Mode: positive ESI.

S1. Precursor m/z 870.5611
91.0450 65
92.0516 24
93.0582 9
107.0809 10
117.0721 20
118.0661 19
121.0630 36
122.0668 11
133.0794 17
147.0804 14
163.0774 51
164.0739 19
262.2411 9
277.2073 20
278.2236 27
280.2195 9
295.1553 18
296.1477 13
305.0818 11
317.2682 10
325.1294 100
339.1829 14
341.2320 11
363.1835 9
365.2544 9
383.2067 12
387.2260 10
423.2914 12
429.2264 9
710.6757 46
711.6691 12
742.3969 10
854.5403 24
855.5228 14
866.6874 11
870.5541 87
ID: By mass alone: 118.0661 C8H8N+, 107.0809 C3H11N2O2+. No formula scored well. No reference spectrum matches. Retention 1692 s.

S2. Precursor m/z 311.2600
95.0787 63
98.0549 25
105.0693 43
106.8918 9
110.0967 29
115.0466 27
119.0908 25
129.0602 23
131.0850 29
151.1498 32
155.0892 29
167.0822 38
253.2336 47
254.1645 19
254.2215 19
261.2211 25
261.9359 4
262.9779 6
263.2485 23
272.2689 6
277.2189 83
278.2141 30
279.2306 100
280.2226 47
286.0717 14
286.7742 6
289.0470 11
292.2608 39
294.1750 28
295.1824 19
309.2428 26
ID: Best ion formula, uncertain: C19H35O3+. Much of the strong signal is not assigned to this ion. Retention 1713 s.

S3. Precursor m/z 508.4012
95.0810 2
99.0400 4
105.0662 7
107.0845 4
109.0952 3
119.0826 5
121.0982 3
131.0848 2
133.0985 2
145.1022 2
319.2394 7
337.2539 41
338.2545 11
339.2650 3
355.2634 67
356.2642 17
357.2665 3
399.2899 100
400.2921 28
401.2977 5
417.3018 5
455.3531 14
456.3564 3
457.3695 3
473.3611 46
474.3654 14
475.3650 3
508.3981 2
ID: Ion C30H54NO5+, likely [M+NH4]+ of C30H50O5; structure open. Much of the strong signal is not assigned to this ion. Retention 1770 s.

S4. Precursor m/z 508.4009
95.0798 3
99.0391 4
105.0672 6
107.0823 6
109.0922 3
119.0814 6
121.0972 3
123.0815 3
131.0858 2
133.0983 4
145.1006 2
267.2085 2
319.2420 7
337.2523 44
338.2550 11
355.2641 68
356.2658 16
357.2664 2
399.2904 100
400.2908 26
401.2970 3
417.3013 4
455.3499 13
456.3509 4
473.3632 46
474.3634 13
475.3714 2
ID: Ion C30H54NO5+, likely [M+NH4]+ of C30H50O5; structure open. Much of the strong signal is not assigned to this ion. Retention 1772 s.

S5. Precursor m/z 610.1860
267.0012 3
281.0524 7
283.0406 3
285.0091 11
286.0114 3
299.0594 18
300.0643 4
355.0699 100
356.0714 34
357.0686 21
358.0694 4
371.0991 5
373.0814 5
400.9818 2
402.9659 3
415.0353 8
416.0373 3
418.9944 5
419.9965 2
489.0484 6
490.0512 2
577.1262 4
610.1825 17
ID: Reads as siloxane background ion. Estimated probability 0.95. Retention 1788 s.

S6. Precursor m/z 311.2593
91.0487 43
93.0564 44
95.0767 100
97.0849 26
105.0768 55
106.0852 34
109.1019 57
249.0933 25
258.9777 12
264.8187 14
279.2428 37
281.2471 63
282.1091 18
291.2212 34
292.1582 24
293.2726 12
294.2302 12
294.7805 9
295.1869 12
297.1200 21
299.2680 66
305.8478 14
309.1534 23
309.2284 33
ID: Losses from the precursor: CH2O to 281.2471. By mass alone: 109.1019 C8H13+. No formula scored well. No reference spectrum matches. Retention 1804 s.

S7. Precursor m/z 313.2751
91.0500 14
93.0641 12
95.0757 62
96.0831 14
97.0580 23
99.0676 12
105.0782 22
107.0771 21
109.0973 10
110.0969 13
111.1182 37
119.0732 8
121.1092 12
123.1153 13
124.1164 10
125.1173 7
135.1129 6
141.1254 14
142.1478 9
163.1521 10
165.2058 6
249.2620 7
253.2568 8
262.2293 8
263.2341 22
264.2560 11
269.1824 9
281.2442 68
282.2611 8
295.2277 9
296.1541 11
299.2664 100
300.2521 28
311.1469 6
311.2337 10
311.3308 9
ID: Best ion formula, uncertain: C19H37O3+. Much of the strong signal is not assigned to this ion. Retention 1824 s.

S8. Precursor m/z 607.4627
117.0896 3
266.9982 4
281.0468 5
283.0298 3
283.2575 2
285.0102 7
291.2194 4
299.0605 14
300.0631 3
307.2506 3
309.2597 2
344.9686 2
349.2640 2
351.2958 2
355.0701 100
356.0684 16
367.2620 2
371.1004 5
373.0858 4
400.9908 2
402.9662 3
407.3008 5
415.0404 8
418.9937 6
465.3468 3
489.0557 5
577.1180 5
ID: Reads as siloxane background ion. Estimated probability 0.95. Retention 1858 s.

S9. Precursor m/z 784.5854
309.2773 100 C20H37O2+
310.2793 30
311.2880 3
353.2988 4
441.3697 2
767.5424 11
768.5458 7 C39H78NO13+ (loss of CH4)
769.5346 3
784.5779 56 C40H82NO13+ (precursor)
ID: Ion C40H82NO13+, likely [M+NH4]+ of C40H78O13; structure open. Estimated probability 0.80. Retention 1876 s.
Structure candidates for C40H78O13 [M+NH4]+, most likely first: CCCCCCCCC=CCCCCCCCC(=O)OCCOCCOCCOCCOCCOCCOCCOCCOCCOCCOCCO (in silico) 0.20 | something else 0.80

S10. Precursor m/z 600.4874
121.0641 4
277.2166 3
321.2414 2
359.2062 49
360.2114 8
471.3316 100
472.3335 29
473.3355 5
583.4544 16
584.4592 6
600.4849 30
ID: Tentative formulas, best first: C34H66NO7+ 0.23. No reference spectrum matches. Retention 1970 s.

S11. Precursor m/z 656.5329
133.0844 3
269.2813 2
283.1744 2
309.1902 5 C14H29O7+
313.3076 16
314.3087 3
327.2055 2
353.2156 3
357.3338 12
358.3329 3 C21H44NO3+
371.2282 2
415.2541 17 C18H39O10+
416.2517 4 C17H38NO10+
507.4268 2
551.4578 2
595.4777 4 C32H67O9+ (loss of C2H7NO)
596.4827 2
639.5020 76 C34H71O10+ (loss of NH3)
640.5067 33
641.5005 7
656.5286 100 C34H74NO10+ (precursor)
ID: Tentatively CCCCCCCCCCCCCCCCOCCOCCOCCOCCOCCOCCOCCOCCOCCO or a related isomer (C34H70O10, [M+NH4]+). Class: Organooxygen compounds. Estimated probability 0.52. Retention 1975 s.
Structure candidates for C34H70O10 [M+NH4]+, most likely first: CCCCCCCCCCCCCCCCOCCOCCOCCOCCOCCOCCOCCOCCOCCO 0.52 | something else 0.48

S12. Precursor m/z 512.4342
121.0583 5
271.1544 100 C14H23O5+
272.1541 14
383.2802 39 C22H39O5+
384.2857 8
512.4323 5 C30H58NO5+ (precursor)
ID: Ion C30H58NO5+, likely [M+NH4]+ of C30H54O5; structure open. Class: Benzene and substituted derivatives. A better scan would help confirm this. Estimated probability 0.91. Retention 1976 s.
Structure candidates for C30H54O5 [M+NH4]+, most likely first: CCCCCCCCOCCOCCOCCOCCOc1ccc(C(C)(C)CC(C)(C)C)cc1 (in silico) 0.12 | something else 0.88

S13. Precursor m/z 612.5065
133.0920 3
313.3089 20 C20H41O2+
314.3093 4
327.1984 4
357.3365 19
358.3413 2
371.2279 31 C16H35O9+
372.2344 8
415.2574 2
463.4067 2
507.4214 5
551.4467 3
552.4448 2
595.4780 100 C32H67O9+ (loss of NH3)
596.4752 41 C31H66NO9+ (loss of CH4)
597.4782 9
612.5034 64 C32H70NO9+ (precursor)
ID: Best ion formula, uncertain: C32H70NO9+. Class: Organooxygen compounds. Estimated probability 0.81. Retention 1978 s.

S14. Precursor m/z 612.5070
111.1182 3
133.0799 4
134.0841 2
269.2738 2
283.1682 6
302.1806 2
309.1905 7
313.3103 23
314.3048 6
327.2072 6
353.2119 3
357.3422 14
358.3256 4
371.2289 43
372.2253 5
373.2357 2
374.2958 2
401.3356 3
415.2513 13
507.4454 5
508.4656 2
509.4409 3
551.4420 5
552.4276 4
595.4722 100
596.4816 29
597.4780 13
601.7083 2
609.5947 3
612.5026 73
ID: Best ion formula, uncertain: C32H70NO9+. Retention 1983 s.

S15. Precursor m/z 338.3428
102.0868 1
256.2622 12 C16H34NO+ (loss of C6H10)
257.2615 3
338.3419 100 C22H44NO+ (precursor)
ID: Likely N-cyclohexylhexadecanamide, CCCCCCCCCCCCCCCC(=O)NC1CCCCC1 or a close isomer (C22H43NO, [M+H]+). Class: Fatty Acyls. Estimated probability 0.75. Retention 2011 s.
Structure candidates for C22H43NO [M+H]+, most likely first: N-cyclohexylhexadecanamide, CCCCCCCCCCCCCCCC(=O)NC1CCCCC1 0.75 | something else 0.25

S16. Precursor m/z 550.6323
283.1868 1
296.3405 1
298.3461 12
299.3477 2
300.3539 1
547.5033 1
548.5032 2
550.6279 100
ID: Tentative formulas, best first: C38H80N+ 0.24. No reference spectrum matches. Retention 2026 s.

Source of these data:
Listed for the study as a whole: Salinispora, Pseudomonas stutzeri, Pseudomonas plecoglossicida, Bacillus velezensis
Acquired on: micrOTOF-Q II
Preparation in this study: Cultivation in A1 liquid medium, ethyl acetate extraction, LC-MS on micrOTOF-Q II.
Run details: extract: ethyl acetate; material: culture extract; medium: A1 liquid medium
Project: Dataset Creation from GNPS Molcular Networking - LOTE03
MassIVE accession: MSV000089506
